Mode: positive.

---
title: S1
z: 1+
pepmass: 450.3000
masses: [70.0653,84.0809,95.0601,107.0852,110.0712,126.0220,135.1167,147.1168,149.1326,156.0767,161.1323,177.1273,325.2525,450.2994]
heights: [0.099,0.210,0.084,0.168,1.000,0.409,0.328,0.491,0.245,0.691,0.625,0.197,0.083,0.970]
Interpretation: By mass alone: 161.1323 C12H17+, 156.0767 C6H10N3O2+, 149.1326 C11H17+, 147.1168 C11H15+, 135.1167 C10H15+, 110.0712 C5H8N3+, 107.0852 C8H11+, 95.0601 C5H7N2+, 84.0809 C5H10N+, 70.0653 C4H8N+. Often a marker: 110.0712 (histidine immonium), 84.0809 (lysine or pipecolate immonium); isomers are possible. Formula: undetermined. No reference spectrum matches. Retention 3.8 min.

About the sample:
Species: Mus musculus
Instrument: Q Exactive
Preparation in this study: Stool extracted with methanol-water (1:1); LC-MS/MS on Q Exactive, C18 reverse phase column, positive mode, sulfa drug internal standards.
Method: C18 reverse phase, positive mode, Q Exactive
Latitude and longitude as deposited: 42.06 N, 87.67 W
Extract: methanol-water (1:1)
Time: post stress
Sleep: ad libitum
Strain: C57BL/6N
Treatment: MV
Material: stool
Study: ONR Primary - Stool
Keywords: sleep, GNPS, ONR, Stool, Metabolomics
